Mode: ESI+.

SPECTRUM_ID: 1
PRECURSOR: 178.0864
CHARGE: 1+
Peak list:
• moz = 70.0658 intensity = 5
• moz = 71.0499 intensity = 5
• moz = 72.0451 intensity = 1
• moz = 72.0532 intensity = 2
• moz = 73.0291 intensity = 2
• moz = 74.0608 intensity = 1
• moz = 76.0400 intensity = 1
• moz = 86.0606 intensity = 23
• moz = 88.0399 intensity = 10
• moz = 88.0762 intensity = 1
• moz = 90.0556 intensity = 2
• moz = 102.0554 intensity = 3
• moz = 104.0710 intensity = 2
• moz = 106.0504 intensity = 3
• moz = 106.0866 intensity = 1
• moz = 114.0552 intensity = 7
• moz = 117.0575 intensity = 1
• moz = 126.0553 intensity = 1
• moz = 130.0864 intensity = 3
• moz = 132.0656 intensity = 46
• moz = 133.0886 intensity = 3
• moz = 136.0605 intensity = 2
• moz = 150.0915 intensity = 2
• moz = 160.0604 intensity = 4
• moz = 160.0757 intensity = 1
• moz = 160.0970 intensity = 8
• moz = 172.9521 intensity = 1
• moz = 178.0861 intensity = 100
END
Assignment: Best ion formula, uncertain: C10H12NO2+. This ion alone may not settle the call. Elutes at 119 s.

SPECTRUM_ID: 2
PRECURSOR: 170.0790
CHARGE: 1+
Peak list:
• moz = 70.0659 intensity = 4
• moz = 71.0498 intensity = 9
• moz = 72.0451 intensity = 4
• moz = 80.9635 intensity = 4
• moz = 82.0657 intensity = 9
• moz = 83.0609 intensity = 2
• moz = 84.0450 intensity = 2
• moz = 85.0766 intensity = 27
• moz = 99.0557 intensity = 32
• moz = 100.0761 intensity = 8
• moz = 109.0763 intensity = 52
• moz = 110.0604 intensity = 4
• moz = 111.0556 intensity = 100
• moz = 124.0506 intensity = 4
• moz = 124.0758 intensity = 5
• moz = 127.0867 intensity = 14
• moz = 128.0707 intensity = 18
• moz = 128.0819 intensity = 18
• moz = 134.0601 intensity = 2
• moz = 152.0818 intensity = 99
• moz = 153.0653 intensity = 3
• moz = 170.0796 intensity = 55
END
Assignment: Low-mass fragments fit 128.0819 C5H10N3O+, 128.0707 C6H10NO2+, 111.0556 C5H7N2O+, 100.0761 C5H10NO+, 99.0557 C4H7N2O+. No formula scored well. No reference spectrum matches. Elutes at 106 s.

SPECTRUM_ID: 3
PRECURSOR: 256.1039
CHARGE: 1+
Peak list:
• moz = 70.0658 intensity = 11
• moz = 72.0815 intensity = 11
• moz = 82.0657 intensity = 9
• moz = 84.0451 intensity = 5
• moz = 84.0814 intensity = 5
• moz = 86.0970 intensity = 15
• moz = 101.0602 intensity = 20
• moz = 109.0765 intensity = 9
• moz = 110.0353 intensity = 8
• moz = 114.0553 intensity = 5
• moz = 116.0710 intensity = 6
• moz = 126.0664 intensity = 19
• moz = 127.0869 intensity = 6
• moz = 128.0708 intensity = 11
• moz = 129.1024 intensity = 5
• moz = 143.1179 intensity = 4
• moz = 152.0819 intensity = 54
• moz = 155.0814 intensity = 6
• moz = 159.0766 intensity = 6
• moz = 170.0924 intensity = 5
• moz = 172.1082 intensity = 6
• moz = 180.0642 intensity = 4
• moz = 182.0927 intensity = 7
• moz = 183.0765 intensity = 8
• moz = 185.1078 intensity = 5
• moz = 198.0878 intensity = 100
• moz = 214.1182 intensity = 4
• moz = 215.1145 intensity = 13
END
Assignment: Candidate ion formulas, none certain: C9H14N5O4+ (score 0.69, explains 82%). The first would be C9H13N5O4 as [M+H]+. If C9H14N5O4+: fragments: 198.0878 C8H12N3O3+, 183.0765 C8H11N2O3+, 182.0927 C8H12N3O2+, 172.1082 C7H14N3O2+, 170.0924 C7H12N3O2+, 159.0766 C6H11N2O3+, 155.0814 C7H11N2O2+, 152.0819 C7H10N3O+, 129.1024 C6H13N2O+, 128.0708 C6H10NO2+, 127.0869 C6H11N2O+, 126.0664 C5H8N3O+, 116.0710 C5H10NO2+, 114.0553 C5H8NO2+, 110.0353 C4H4N3O+, 109.0765 C6H9N2+, 101.0602 C5H9O2+, 86.0970 C5H12N+, 84.0814 C5H10N+, 84.0451 C4H6NO+, 82.0657 C5H8N+, 72.0815 C4H10N+, 70.0658 C4H8N+. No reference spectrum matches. Elutes at 120 s.

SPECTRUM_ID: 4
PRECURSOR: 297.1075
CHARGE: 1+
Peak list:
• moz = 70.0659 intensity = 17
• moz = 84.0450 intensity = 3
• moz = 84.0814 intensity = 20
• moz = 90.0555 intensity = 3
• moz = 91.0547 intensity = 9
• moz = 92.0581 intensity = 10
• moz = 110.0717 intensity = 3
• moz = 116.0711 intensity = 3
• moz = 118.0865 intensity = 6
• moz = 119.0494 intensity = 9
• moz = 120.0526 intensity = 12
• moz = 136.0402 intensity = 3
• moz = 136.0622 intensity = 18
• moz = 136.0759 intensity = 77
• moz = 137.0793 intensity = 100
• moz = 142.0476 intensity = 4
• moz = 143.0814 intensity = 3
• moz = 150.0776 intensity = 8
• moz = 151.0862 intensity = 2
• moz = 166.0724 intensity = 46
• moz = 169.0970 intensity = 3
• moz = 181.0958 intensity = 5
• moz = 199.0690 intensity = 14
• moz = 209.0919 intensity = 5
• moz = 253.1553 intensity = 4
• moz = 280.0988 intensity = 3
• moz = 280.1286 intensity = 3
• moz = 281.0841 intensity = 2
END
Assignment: Likely formula C13H16N2O6 ([M+H]+, ion C13H17N2O6+). Elutes at 107 s.

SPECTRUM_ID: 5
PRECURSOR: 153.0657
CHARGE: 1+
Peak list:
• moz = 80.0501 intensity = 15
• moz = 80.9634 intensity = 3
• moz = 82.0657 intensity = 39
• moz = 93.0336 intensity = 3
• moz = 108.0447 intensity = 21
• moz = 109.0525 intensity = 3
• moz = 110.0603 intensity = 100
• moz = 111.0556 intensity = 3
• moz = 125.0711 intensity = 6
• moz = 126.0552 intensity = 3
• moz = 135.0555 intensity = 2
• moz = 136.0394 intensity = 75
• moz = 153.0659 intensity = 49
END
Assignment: Likely formula C7H8N2O2 ([M+H]+, ion C7H9N2O2+). Elutes at 111 s.
Assigned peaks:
80.0501 C5H6N+ (loss of C2H3NO2)
82.0657 C5H8N+ (loss of C2HNO2)
108.0447 C6H6NO+ (loss of CH3NO)
110.0603 C6H8NO+ (loss of HNCO)
125.0711 C6H9N2O+ (loss of CO)
136.0394 C7H6NO2+ (loss of NH3)
153.0659 precursor

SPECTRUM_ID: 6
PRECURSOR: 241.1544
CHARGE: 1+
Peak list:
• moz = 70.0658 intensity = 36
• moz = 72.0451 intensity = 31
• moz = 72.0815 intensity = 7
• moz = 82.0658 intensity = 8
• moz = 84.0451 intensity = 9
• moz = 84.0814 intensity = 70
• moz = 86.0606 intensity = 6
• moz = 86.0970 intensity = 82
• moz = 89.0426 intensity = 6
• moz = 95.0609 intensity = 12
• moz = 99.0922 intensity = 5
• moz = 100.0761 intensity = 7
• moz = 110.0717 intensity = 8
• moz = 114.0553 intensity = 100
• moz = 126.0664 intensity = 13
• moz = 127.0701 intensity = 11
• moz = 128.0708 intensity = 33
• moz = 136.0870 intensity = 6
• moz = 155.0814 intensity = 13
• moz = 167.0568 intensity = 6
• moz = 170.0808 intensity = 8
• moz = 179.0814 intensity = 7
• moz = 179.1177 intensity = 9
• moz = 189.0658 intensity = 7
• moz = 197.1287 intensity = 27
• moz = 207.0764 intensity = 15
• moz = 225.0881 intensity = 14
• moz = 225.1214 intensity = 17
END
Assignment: Best ion formula, uncertain: C12H21N2O3+. Elutes at 109 s.
Assigned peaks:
70.0658 C4H8N+
72.0451 C3H6NO+
72.0815 C4H10N+
82.0658 C5H8N+
84.0451 C4H6NO+
84.0814 C5H10N+
86.0606 C4H8NO+
86.0970 C5H12N+
95.0609 C5H7N2+
99.0922 C5H11N2+
100.0761 C5H10NO+
114.0553 C5H8NO2+
128.0708 C6H10NO2+
155.0814 C7H11N2O2+ (loss of C5H10O)
170.0808 C8H12NO3+ (loss of C4H9N)
179.0814 C9H11N2O2+ (loss of C3H10O)
179.1177 C10H15N2O+ (loss of C2H6O2)
197.1287 C10H17N2O2+ (loss of C2H4O)

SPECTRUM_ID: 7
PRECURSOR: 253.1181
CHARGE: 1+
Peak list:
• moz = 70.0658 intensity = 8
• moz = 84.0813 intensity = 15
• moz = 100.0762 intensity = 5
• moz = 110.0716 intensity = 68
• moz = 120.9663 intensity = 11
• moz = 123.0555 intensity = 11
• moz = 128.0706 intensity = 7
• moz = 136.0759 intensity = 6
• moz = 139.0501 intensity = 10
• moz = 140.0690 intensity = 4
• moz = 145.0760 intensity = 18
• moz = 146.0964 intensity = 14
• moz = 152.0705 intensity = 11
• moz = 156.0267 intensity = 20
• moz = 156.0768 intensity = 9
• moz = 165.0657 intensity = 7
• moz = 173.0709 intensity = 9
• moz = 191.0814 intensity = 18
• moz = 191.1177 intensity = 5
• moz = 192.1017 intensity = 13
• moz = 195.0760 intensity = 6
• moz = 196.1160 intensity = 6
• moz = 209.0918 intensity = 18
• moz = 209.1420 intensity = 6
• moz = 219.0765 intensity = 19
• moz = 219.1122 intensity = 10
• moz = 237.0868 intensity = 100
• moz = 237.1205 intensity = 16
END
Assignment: Best ion formula, uncertain: C12H17N2O4+. Elutes at 112 s.
Assigned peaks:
70.0658 C4H8N+
84.0813 C5H10N+
100.0762 C5H10NO+
123.0555 C6H7N2O+
128.0706 C6H10NO2+
136.0759 C8H10NO+
139.0501 C6H7N2O2+
145.0760 C9H9N2+
146.0964 C10H12N+
152.0705 C8H10NO2+
165.0657 C8H9N2O2+ (loss of C4H8O2)
173.0709 C10H9N2O+ (loss of C2H8O3)
191.0814 C10H11N2O2+ (loss of C2H6O2)
191.1177 C11H15N2O+ (loss of CH2O3)
192.1017 C11H14NO2+ (loss of CH3NO2)
195.0760 C9H11N2O3+ (loss of C3H6O)
209.0918 C10H13N2O3+ (loss of C2H4O)
219.0765 C11H11N2O3+ (loss of CH6O)
237.0868 C11H13N2O4+ (loss of CH4)

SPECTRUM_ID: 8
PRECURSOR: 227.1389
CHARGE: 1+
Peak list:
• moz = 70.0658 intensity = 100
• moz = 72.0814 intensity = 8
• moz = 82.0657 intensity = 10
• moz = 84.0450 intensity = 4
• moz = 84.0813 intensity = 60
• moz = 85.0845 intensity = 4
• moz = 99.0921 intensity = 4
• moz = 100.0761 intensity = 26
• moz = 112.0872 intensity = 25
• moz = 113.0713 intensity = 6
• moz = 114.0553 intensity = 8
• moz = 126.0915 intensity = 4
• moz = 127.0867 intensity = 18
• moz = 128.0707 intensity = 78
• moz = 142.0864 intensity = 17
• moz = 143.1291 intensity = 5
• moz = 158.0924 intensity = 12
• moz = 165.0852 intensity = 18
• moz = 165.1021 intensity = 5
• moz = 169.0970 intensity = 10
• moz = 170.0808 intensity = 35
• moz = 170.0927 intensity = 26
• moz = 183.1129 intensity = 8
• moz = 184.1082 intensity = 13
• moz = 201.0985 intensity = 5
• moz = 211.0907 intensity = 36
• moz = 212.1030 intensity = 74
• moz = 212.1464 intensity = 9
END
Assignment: Likely formula C11H18N2O3 ([M+H]+, ion C11H19N2O3+). Elutes at 117 s.
Assigned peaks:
70.0658 C4H8N+
72.0814 C4H10N+
82.0657 C5H8N+
84.0450 C4H6NO+
84.0813 C5H10N+
100.0761 C5H10NO+
113.0713 C5H9N2O+
114.0553 C5H8NO2+
127.0867 C6H11N2O+
128.0707 C6H10NO2+ (loss of C5H9NO)
142.0864 C7H12NO2+ (loss of C4H7NO)
165.1021 C9H13N2O+ (loss of C2H6O2)
169.0970 C8H13N2O2+ (loss of C3H6O)
170.0808 C8H12NO3+ (loss of C3H7N)
183.1129 C9H15N2O2+ (loss of C2H4O)

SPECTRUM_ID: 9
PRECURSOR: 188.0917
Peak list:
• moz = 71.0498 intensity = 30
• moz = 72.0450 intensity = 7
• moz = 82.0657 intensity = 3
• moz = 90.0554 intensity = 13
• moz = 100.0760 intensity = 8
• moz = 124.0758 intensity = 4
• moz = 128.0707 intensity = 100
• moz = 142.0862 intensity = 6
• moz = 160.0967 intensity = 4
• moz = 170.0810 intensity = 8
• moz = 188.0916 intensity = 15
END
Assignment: Likely formula C8H13NO4 ([M+H]+, ion C8H14NO4+). Elutes at 110 s.
Assigned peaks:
71.0498 C4H7O+
72.0450 C3H6NO+
90.0554 C3H8NO2+ (loss of C5H6O2)
100.0760 C5H10NO+ (loss of C3H4O3)
128.0707 C6H10NO2+ (loss of C2H4O2)
142.0862 C7H12NO2+ (loss of CH2O2)
160.0967 C7H14NO3+ (loss of CO)
170.0810 C8H12NO3+ (loss of H2O)
188.0916 precursor

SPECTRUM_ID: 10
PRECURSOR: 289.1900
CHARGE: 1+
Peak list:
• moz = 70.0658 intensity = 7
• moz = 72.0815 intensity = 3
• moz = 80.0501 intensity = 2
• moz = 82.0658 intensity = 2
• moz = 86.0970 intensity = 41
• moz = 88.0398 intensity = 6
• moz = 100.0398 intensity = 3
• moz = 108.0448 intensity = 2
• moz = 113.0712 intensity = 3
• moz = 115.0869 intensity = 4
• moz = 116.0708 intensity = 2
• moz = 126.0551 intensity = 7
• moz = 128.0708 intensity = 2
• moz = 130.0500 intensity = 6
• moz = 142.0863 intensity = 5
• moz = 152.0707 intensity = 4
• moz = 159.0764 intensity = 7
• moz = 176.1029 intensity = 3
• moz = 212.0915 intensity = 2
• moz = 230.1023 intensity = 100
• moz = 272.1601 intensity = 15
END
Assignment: Low-mass fragments fit 126.0551 C6H8NO2+, 88.0398 C3H6NO2+, 86.0970 C5H12N+. Commonly read as 86.0970 (leucine or isoleucine immonium), though other structures fit. No formula scored well. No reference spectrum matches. Elutes at 112 s.

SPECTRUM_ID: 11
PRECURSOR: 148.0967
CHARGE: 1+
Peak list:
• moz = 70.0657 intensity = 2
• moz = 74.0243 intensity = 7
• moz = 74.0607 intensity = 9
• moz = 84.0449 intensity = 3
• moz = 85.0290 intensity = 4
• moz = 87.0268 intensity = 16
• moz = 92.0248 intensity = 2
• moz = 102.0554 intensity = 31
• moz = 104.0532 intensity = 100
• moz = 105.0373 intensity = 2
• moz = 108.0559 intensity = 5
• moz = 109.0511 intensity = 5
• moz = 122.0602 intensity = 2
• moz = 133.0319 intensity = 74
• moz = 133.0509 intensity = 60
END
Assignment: The ion is C6H14NO3+. Much of the strong signal is not assigned to this ion. Elutes at 105 s.

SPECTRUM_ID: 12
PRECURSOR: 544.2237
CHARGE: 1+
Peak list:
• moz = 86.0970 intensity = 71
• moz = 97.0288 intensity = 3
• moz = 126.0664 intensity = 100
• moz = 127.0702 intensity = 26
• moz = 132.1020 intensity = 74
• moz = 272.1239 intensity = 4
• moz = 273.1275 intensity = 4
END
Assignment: Low-mass fragments fit 132.1020 C6H14NO2+, 126.0664 C5H8N3O+, 86.0970 C5H12N+. Commonly read as 86.0970 (leucine or isoleucine immonium), though other structures fit. No formula scored well. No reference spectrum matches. Elutes at 116 s.

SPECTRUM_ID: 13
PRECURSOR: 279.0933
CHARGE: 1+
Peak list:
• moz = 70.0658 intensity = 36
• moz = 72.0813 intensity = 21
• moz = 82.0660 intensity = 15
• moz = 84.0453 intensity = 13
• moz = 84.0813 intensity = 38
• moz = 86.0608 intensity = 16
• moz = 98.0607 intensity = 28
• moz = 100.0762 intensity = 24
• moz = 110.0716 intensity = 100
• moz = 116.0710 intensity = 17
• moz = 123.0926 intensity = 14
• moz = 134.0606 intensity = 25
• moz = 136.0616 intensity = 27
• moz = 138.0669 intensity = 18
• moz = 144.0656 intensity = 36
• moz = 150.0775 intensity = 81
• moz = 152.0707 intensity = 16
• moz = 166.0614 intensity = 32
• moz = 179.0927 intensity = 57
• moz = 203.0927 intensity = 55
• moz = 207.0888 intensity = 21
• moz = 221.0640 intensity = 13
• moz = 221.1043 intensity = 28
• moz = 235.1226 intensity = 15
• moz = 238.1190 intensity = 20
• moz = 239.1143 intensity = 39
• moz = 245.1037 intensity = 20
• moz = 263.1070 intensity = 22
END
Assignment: Low-mass fragments fit 152.0707 C8H10NO2+, 150.0775 C6H8N5+, 144.0656 C6H10NO3+, 136.0616 C5H6N5+, 110.0716 C5H8N3+, 100.0762 C5H10NO+, 84.0813 C5H10N+, 72.0813 C4H10N+. Commonly read as 136.0616 (protonated adenine), 110.0716 (histidine immonium), 84.0813 (lysine or pipecolate immonium), though other structures fit. No formula scored well. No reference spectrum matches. Elutes at 122 s.

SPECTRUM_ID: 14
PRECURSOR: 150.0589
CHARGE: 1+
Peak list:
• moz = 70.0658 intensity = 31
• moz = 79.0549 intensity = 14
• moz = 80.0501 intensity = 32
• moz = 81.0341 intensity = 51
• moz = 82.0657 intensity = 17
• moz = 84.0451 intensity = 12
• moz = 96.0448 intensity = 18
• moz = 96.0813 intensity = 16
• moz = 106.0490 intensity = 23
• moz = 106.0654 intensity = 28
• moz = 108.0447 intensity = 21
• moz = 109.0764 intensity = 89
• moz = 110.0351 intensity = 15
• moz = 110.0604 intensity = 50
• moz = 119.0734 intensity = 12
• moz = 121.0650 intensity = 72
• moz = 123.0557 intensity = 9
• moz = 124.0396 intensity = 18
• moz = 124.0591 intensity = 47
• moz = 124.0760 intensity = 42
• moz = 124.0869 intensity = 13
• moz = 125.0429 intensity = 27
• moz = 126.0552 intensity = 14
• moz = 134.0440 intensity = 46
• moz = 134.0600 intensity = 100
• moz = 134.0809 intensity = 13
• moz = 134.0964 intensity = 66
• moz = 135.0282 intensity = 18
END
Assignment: No formula scored well. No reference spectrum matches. Elutes at 121 s.

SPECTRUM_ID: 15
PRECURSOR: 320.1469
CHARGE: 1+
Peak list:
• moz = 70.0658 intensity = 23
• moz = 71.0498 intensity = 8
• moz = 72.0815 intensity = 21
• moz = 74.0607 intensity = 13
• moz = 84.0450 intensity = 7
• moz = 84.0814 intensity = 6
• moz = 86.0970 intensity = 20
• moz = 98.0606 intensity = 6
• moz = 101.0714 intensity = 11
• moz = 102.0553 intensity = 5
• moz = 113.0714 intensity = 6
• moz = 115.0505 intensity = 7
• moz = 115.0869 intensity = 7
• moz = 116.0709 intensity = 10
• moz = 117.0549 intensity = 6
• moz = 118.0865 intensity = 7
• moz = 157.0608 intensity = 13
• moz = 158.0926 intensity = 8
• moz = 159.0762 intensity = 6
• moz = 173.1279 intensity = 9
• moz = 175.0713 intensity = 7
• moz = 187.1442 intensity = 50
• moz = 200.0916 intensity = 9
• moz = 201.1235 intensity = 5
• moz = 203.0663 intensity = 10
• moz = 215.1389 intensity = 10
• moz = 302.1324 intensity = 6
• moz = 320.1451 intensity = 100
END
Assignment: Low-mass fragments fit 159.0762 C6H11N2O3+, 158.0926 C6H12N3O2+, 157.0608 C6H9N2O3+, 118.0865 C5H12NO2+, 117.0549 C5H9O3+, 116.0709 C5H10NO2+, 115.0869 C5H11N2O+, 115.0505 C4H7N2O2+, 113.0714 C5H9N2O+, 102.0553 C4H8NO2+, 101.0714 C4H9N2O+, 98.0606 C5H8NO+, 86.0970 C5H12N+. Commonly read as 86.0970 (leucine or isoleucine immonium), though other structures fit. No formula scored well. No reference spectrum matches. Elutes at 125 s.

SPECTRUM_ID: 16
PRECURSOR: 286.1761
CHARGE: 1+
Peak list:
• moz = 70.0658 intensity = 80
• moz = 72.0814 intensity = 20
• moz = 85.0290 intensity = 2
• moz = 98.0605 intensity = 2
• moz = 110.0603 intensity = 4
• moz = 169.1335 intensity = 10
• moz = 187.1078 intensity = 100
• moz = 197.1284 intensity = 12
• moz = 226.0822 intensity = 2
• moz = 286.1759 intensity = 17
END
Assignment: [M+H]+ of C13H23N3O4; a weak lead is Val-Pro-Ala, CC(NC(=O)C1CCCN1C(=O)C(N)C(C)C)C(=O)O or something close to it. Elutes at 115 s.
Assigned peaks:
70.0658 C4H8N+
72.0814 C4H10N+
110.0603 C6H8NO+
169.1335 C9H17N2O+
187.1078 C8H15N2O3+ (loss of C5H9NO)
197.1284 C10H17N2O2+ (loss of C3H7NO2)
286.1759 precursor

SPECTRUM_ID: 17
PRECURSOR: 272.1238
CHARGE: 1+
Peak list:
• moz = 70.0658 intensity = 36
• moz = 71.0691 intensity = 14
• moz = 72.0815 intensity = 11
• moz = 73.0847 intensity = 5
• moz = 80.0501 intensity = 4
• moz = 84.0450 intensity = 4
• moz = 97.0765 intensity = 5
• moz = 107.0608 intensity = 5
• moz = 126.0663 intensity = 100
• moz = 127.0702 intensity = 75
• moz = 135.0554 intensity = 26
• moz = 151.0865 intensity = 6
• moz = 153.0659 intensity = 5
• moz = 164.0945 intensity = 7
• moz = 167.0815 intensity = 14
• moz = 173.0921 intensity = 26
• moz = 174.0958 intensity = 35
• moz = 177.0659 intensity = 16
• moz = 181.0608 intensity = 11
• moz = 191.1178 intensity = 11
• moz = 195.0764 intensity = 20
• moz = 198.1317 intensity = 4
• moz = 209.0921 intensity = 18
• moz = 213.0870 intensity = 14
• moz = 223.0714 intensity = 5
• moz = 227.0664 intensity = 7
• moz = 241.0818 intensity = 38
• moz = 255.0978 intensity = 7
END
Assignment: Likely formula C11H17N3O5 ([M+H]+, ion C11H18N3O5+). This scan alone may not settle the call. Elutes at 114 s.
Assigned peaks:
70.0658 C4H8N+
72.0815 C4H10N+
84.0450 C4H6NO+
97.0765 C5H9N2+
107.0608 C6H7N2+
126.0663 C5H8N3O+
135.0554 C7H7N2O+
151.0865 C8H11N2O+
153.0659 C7H9N2O2+
167.0815 C8H11N2O2+
173.0921 C7H13N2O3+ (loss of C4H5NO2)
177.0659 C9H9N2O2+ (loss of C2H9NO3)
181.0608 C8H9N2O3+ (loss of C3H9NO2)
195.0764 C9H11N2O3+ (loss of C2H7NO2)
209.0921 C10H13N2O3+ (loss of CH5NO2)
213.0870 C9H13N2O4+ (loss of C2H5NO)
223.0714 C10H11N2O4+ (loss of CH7NO)
227.0664 C9H11N2O5+ (loss of C2H7N)
241.0818 C10H13N2O5+ (loss of CH5N)
255.0978 C11H15N2O5+ (loss of NH3)

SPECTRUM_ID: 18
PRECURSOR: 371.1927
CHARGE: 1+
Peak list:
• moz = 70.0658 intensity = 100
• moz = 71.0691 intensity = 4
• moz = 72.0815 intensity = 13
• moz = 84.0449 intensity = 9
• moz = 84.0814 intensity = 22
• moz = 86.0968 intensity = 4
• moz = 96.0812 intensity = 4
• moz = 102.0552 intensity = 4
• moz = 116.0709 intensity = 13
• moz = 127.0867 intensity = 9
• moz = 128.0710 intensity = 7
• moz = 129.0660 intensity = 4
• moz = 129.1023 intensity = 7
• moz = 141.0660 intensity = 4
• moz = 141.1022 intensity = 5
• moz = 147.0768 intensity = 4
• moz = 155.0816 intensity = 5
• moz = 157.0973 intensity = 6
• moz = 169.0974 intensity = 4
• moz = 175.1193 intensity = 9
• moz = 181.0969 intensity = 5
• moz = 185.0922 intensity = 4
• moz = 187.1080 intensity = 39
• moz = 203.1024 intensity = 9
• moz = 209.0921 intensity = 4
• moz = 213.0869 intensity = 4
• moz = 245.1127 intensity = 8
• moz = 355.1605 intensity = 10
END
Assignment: Best ion formula, uncertain: C16H27N4O6+. Elutes at 109 s.
Assigned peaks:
70.0658 C4H8N+
72.0815 C4H10N+
84.0449 C4H6NO+
84.0814 C5H10N+
116.0709 C5H10NO2+
127.0867 C6H11N2O+
128.0710 C6H10NO2+
129.1023 C6H13N2O+
141.1022 C7H13N2O+
155.0816 C7H11N2O2+
157.0973 C7H13N2O2+
169.0974 C8H13N2O2+
175.1193 C6H15N4O2+
181.0969 C9H13N2O2+
187.1080 C8H15N2O3+
203.1024 C8H15N2O4+
245.1127 C10H17N2O5+

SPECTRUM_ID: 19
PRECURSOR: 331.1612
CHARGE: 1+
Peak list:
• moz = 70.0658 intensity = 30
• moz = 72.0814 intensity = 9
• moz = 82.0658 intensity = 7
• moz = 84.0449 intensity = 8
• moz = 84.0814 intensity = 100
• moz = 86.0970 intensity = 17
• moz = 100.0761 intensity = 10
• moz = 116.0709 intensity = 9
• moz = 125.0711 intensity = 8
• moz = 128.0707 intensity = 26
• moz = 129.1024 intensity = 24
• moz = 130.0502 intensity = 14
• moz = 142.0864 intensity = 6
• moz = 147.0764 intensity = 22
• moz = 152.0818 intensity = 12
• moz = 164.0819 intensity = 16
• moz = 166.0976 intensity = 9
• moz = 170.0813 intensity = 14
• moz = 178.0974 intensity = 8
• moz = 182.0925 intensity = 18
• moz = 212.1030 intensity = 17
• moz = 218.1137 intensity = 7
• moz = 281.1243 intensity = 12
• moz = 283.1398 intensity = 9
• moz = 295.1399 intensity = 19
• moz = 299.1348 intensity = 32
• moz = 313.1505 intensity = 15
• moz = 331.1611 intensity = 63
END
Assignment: Best ion formula, uncertain: C13H23N4O6+. This spectrum alone may not be enough to confirm it. Elutes at 108 s.
Assigned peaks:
70.0658 C4H8N+
72.0814 C4H10N+
82.0658 C5H8N+
84.0449 C4H6NO+
84.0814 C5H10N+
86.0970 C5H12N+
100.0761 C5H10NO+
116.0709 C5H10NO2+
125.0711 C6H9N2O+
128.0707 C6H10NO2+
129.1024 C6H13N2O+
130.0502 C5H8NO3+
142.0864 C7H12NO2+
147.0764 C5H11N2O3+
152.0818 C7H10N3O+
164.0819 C8H10N3O+
166.0976 C8H12N3O+
170.0813 C8H12NO3+
178.0974 C9H12N3O+
182.0925 C8H12N3O2+
212.1030 C9H14N3O3+
218.1137 C8H16N3O4+
281.1243 C12H17N4O4+ (loss of CH6O2)
283.1398 C12H19N4O4+ (loss of CH4O2)
295.1399 C13H19N4O4+ (loss of 2 H2O)
299.1348 C12H19N4O5+ (loss of CH4O)
313.1505 C13H21N4O5+ (loss of H2O)
331.1611 precursor

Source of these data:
Sample origin: Streptomyces clavuligerus
This injection: genotype: wild type; strain: ATCC 27064
Title: Streptomyces clavuligerus Lab
Tags: Specialized metabolites
Accession: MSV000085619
